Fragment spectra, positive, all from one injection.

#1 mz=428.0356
136.062 100 C5H6N5+
97.029 3
348.070 3
136.018 2
232.083 2
136.084 1
136.100 1
Annotation: [M+H]+ of C10H15N5O10P2; best candidate, uncertain: Adenosine 5'-diphosphate, Nc1ncnc2c1ncn2C1OC(COP(=O)(O)OP(=O)(O)O)C(O)C1O. Likely class: Purine nucleotides. RT = 509 s CE 35.
Ranked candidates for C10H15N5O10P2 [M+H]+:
- Adenosine 5'-diphosphate, Nc1ncnc2c1ncn2C1OC(COP(=O)(O)OP(=O)(O)O)C(O)C1O, p=69%
- Adenosine 3',5'-diphosphate, Nc1ncnc2c1ncn2C1OC(COP(=O)(O)O)C(OP(=O)(O)O)C1O, p=5%
- other, p=26%

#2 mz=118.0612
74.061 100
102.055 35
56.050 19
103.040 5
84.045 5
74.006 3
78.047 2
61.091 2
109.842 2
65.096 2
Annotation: Ion C3H8N3O2+, likely [M+H]+ of C3H7N3O2; structure open. RT = 497 s CE 35.

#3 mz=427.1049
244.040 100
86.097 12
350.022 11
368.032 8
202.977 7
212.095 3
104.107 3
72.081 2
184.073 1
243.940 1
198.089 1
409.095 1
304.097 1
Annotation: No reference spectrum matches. Tentative formulas, best first: C22H20ClN2O5+ 0.09. Small ions: 86.097 C5H12N+. RT = 482 s CE 35.

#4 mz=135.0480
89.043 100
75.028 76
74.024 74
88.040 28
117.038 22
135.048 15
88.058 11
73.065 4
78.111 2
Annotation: Composition C4H8NO4+; not identified further. What was isolated is the M+1 isotope of that ion. RT = 482 s CE 35.

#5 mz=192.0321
146.027 100 C5H8NO2S+ (CH2O2 lost)
88.040 23 C3H6NO2+
100.022 22 C4H6NS+ (C2H4O4 lost)
105.001 15 C3H5O2S+ (C3H5NO2 lost)
86.990 8 C3H3OS+
192.032 6 precursor
175.006 5 C6H7O4S+ (NH3 lost)
58.996 4 C2H3S+
129.000 4 C5H5O2S+ (CH5NO2 lost)
147.011 2
145.981 2
128.016 1
101.006 1
Annotation: [M+H]+ of C6H9NO4S; best candidate, uncertain: 2-methyl-1,3-thiazolidine-2,4-dicarboxylic acid, CC1(C(=O)O)NC(C(=O)O)CS1. Likely class: Carboxylic acids and derivatives. RT = 507 s CE 35.
Ranked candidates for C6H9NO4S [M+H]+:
- 2-methyl-1,3-thiazolidine-2,4-dicarboxylic acid, CC1(C(=O)O)NC(C(=O)O)CS1, p=50%
- 2-(carboxymethyl)-1,3-thiazolidine-4-carboxylic acid, O=C(O)CC1NC(C(=O)O)CS1, p=8%
- 2-methyl-1,3-thiazolidine-2,5-dicarboxylic acid, CC1(C(=O)O)NCC(C(=O)O)S1, p=5%
- thiomorpholine-3,5-dicarboxylic acid, O=C(O)C1CSCC(C(=O)O)N1, p=4%
- other, p=33%

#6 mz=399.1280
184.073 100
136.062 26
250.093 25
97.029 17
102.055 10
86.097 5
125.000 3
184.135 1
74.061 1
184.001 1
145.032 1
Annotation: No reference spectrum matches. No confident formula. Small ions: 102.055 C4H8NO2+, 97.029 C5H5O2+. RT = 478 s CE 35.

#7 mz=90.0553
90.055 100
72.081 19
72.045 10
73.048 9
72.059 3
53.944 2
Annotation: Composition C3H8NO2+; not identified further. RT = 464 s CE 35.

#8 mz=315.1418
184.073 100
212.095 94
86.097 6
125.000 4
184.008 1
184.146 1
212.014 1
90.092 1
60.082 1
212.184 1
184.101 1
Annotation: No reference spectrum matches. Tentative formulas, best first: C14H20N4NaO3+ 0.09. Small ions: 86.097 C5H12N+. RT = 461 s CE 35.

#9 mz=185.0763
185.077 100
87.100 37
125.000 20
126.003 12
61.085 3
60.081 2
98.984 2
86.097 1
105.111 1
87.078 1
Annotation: Composition C5H15NO4P+; not identified further. What was isolated is the M+1 isotope of that ion. RT = 473 s CE 35.

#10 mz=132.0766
132.077 100 precursor
90.055 98 C3H8NO2+ (CH2N2 lost)
114.066 3
87.056 3
115.051 2
86.052 2
90.032 2
90.076 2
85.048 1
Annotation: [M+H]+ of C4H9N3O2, probably Creatine, CN(CC(=O)O)C(=N)N. Likely class: Carboxylic acids and derivatives. RT = 472 s CE 35.
Ranked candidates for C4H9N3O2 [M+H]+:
- Creatine, CN(CC(=O)O)C(=N)N, p=85%
- other, p=15%

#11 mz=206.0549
146.982 100 C2H5NaO4P+ (C3H9N lost)
206.055 24 precursor
86.097 22 C5H12N+
116.053 5
164.993 3
88.022 2
147.029 2
141.921 1
Annotation: [M+Na]+ of C5H14NO4P, probably Phosphocholine, C[N+](C)(C)CCOP(=O)([O-])O. RT = 488 s CE 35.
Ranked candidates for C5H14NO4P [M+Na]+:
- Phosphocholine, C[N+](C)(C)CCOP(=O)([O-])O, p=89%
- other, p=11%

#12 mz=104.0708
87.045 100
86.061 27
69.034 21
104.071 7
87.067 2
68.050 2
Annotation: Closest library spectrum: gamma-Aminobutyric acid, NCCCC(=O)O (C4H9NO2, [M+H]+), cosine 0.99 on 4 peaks; too weak to name it. No confident formula. Precursor loses NH3 to 87.045, H2O to 86.061, H2O + NH3 to 69.034. Small ions: 87.045 C4H7O2+, 86.061 C4H8NO+. RT = 475 s CE 35.

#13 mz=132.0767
90.055 100 C3H8NO2+ (CH2N2 lost)
132.077 100 precursor
86.060 5
86.052 5
114.066 3
87.056 3
90.031 2
86.097 2
115.050 2
90.076 1
90.082 1
85.048 1
86.072 1
Annotation: [M+H]+ of C4H9N3O2; best candidate, uncertain: Creatine, CN(CC(=O)O)C(=N)N. RT = 503 s CE 35.
Ranked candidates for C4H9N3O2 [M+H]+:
- Creatine, CN(CC(=O)O)C(=N)N, p=67%
- other, p=33%

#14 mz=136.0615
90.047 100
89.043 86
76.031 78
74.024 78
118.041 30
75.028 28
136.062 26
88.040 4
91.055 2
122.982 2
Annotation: Tentative composition C5H6N5+. Some main peaks are unassigned, so the spectrum may be mixed. The spectrum may be mixed. RT = 491 s CE 35.

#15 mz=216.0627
62.061 100 C2H8NO+
98.985 74 H4O4P+
173.022 50 C3H10O6P+ (C2H5N lost)
198.053 15 C5H13NO5P+ (H2O lost)
110.927 14
Annotation: [M+H]+ of C5H14NO6P, probably glycerol-3-phosphoethanolamine, NCCOP(=O)(O)OCC(O)CO. Likely class: Glycerophospholipids. RT = 475 s CE 35.
Ranked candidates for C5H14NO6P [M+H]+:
- glycerol-3-phosphoethanolamine, NCCOP(=O)(O)OCC(O)CO, p=87%
- other, p=13%

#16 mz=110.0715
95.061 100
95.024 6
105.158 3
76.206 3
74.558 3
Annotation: Tentative composition C5H8N3+. RT = 500 s CE 35.

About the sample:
Organism: Mus musculus
Mass spectrometer: Thermo Q Exactive Orbitrap
This injection: genotype: Akita diabetic dam; treatment: 13C-glucose infusion of dam for 3 hours; time: embryonic day 15; health: diabetic pregnancy (hyperglycemic); material: fetal brain; chromatography: HILIC; SeQuant ZIC-HILIC (150 x 2.1mm,5um)
Study: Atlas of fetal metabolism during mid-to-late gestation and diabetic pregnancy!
